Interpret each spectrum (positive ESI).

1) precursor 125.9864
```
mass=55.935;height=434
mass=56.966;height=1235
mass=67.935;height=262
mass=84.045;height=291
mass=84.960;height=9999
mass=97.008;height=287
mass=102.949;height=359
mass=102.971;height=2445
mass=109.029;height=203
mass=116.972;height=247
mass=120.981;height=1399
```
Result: Reads as calcium adduct ion (CaC3H4NO2+). (p = 0.65). RT 1.1 min.

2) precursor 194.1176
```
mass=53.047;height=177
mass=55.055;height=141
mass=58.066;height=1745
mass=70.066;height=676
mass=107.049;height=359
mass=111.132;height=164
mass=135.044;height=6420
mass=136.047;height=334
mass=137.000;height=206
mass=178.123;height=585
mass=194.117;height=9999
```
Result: [M]+ of C11H16NO2; best candidate, uncertain: (4-carboxyphenyl)methyl-trimethylazanium, C[N+](C)(C)Cc1ccc(C(=O)O)cc1. (p = 0.56). RT 1.1 min.
Assigned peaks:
- 58.066 C3H8N+
- 70.066 C4H8N+
- 107.049 C7H7O+ (loss of C4H9NO)
- 135.044 C8H7O2+ (loss of C3H9N)
- 194.117 precursor
Chance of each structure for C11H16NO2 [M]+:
- (4-carboxyphenyl)methyl-trimethylazanium, C[N+](C)(C)Cc1ccc(C(=O)O)cc1: 0.56
- (3-carboxyphenyl)methyl-trimethylazanium, C[N+](C)(C)Cc1cccc(C(=O)O)c1: 0.06
- none of these: 0.38

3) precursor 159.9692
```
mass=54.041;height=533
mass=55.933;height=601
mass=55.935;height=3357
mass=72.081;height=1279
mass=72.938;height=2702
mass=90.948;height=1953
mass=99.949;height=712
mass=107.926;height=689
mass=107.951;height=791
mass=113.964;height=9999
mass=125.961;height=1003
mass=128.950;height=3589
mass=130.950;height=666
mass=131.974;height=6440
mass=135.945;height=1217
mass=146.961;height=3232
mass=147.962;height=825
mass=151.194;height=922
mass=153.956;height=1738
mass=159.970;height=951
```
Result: Reads as inorganic or metal-containing ion. (p = 0.80). RT 1.2 min.

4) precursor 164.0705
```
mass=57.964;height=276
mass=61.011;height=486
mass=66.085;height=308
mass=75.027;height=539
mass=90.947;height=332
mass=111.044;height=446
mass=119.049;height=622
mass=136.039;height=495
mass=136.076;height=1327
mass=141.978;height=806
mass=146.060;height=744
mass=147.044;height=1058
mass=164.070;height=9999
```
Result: C9H10NO2+; most likely C9H9NO2 as [M+H]+. No structure assigned. (p = 0.78). RT 1.2 min.
Assigned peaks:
- 111.044 C6H7O2+ (loss of C3H3N)
- 119.049 C8H7O+ (loss of CH3NO)
- 136.039 C7H6NO2+ (loss of C2H4)
- 136.076 C8H10NO+ (loss of CO)
- 146.060 C9H8NO+ (loss of H2O)
- 147.044 C9H7O2+ (loss of NH3)
- 164.070 precursor
Chance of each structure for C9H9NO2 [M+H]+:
- 1,7a-dihydro-2-benzofuran-5-carboxamide, NC(=O)C1=CC2=COCC2C=C1: 0.13
- 3-amino-6-methyl-3H-1-benzofuran-2-one, Cc1ccc2c(c1)OC(=O)C2N: 0.05
- O=CNC=Cc1ccc(O)cc1: 0.03
- none of these: 0.79

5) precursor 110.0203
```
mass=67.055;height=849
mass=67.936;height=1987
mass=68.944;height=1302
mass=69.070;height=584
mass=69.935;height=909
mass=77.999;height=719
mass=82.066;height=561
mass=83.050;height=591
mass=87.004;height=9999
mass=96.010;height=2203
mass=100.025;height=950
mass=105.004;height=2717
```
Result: Reads as magnesium adduct ion (MgC2H4N3O+). This scan alone may not settle the call. (p = 0.90). RT 1.3 min.

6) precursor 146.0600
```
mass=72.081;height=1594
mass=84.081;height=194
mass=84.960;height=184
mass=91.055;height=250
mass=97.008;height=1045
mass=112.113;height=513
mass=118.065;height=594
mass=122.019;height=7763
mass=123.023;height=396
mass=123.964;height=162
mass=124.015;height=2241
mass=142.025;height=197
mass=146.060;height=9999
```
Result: The ion is C9H8NO+. Much of the strong signal is not assigned to this ion. RT 1.4 min.

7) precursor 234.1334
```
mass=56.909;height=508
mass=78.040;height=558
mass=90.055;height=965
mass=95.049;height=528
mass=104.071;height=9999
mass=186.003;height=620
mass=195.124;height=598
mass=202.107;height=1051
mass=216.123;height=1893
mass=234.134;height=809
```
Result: [M+H]+ of C10H19NO5; best candidate, uncertain: Methyl pantothenate, COC(=O)CCNC(=O)C(O)C(C)(C)CO. Likely class: Carboxylic acids and derivatives. (p = 0.65). RT 1.5 min.
Assigned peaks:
- 90.055 C3H8NO2+
- 95.049 C6H7O+
- 104.071 C4H10NO2+
- 202.107 C9H16NO4+ (loss of CH4O)
- 216.123 C10H18NO4+ (loss of H2O)
- 234.134 precursor
Chance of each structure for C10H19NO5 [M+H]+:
- Methyl pantothenate, COC(=O)CCNC(=O)C(O)C(C)(C)CO: 0.65
- none of these: 0.35

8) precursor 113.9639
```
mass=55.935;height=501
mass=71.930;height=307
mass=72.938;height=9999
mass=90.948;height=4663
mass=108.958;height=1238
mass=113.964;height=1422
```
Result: Reads as iron adduct ion (FeC2H4NO+). (p = 0.97). RT 1.6 min.

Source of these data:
Source: Rattus norvegicus
Instrument: Q Exactive
Preparation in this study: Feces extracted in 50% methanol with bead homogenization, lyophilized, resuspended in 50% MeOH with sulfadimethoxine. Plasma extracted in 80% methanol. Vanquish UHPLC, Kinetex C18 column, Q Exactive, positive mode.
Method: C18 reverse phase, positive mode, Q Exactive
Material: feces
Time: time point 3
Strain: Sprague Dawley
Extract: methanol-water methanol-water (1:1)
Treatment: control diet
Sleep: ad libitum
Latitude and longitude as deposited: 42.06 N, 87.67 W
Study: ONR Primary - Stool and Plasma
Accession: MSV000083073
